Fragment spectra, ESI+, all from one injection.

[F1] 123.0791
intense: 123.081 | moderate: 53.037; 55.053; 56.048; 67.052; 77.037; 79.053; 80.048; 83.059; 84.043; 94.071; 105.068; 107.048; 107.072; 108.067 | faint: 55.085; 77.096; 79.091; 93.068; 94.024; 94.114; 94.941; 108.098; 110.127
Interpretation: Mass differences fit H2O to 105.068, CH2O to 93.068, C2H6O to 77.037. Small ions: 105.068 C8H9+, 83.059 C4H7N2+, 79.053 C6H7+, 77.037 C6H5+, 55.053 C4H7+. RT 2268 s.

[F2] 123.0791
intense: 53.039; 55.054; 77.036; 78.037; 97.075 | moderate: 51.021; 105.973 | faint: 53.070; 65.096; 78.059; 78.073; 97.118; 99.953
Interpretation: Likely formula C8H10O ([M+H]+, ion C8H11O+). Much of the strong signal is not assigned to this ion. RT 2260 s.

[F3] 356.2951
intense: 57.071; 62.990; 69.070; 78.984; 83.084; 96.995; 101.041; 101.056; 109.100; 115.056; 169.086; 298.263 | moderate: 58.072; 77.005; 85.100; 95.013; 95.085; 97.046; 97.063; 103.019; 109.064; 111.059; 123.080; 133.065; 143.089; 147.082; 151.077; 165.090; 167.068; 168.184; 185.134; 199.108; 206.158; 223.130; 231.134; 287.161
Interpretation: Small ions: 123.080 C8H11O+, 109.100 C8H13+, 95.085 C7H11+, 85.100 C6H13+, 69.070 C5H9+. RT 2254 s.

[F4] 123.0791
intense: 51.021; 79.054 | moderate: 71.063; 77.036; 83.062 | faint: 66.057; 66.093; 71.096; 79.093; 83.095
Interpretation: Composition C8H11O+; not identified further. A better scan would help confirm this. Much of the strong signal is not assigned to this ion. RT 2269 s.

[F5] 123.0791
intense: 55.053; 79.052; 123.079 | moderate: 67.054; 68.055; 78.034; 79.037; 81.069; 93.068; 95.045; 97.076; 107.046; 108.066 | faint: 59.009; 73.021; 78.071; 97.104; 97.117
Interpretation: Composition C8H11O+; not identified further. Much of the strong signal is not assigned to this ion. RT 2259 s.

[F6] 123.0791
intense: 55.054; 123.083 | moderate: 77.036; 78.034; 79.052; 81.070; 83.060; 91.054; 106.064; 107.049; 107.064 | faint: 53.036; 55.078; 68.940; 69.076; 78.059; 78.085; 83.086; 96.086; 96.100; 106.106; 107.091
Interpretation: Mass differences fit CH4O to 91.054, C2H2O to 81.070. Small ions: 107.049 C7H7O+, 91.054 C7H7+, 83.060 C4H7N2+, 81.070 C6H9+, 78.034 C5H4N+, 55.054 C4H7+. Commonly read as 91.054 (benzyl or tropylium), though other structures fit. RT 2264 s.

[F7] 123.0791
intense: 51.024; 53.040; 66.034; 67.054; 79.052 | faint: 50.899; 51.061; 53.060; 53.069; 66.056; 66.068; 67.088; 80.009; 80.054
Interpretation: Best ion formula, uncertain: C8H11O+. A better scan would help confirm this. RT 2264 s.

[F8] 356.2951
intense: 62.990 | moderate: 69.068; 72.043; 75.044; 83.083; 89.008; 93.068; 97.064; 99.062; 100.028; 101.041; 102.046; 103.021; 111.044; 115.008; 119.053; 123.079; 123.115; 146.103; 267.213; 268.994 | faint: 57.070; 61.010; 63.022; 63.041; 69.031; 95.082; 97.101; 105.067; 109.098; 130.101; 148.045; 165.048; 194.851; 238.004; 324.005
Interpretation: Candidate ion formulas, none certain: C21H42NOS+, score 0.54. Top candidate: [M+H]+ of C21H41NOS. Assuming C21H42NOS+: main product ions: 267.213 C17H31S+, 123.115 C9H15+, 123.079 C8H11O+, 103.021 C4H7OS+, 101.041 C5H9S+, 97.101 C7H13+, 97.064 C6H9O+, 93.068 C7H9+, 69.068 C5H9+, 63.022 C5H3+, 62.990 CH3OS+, 61.010 C2H5S+, 57.070 C4H9+. RT 2255 s.

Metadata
Species: Brachypodium distachyon
Instrument: 6520 Quadrupole Time-of-Flight LC/MS
Strain: Bd21 and SBW25
Material: plant growth solution
Title: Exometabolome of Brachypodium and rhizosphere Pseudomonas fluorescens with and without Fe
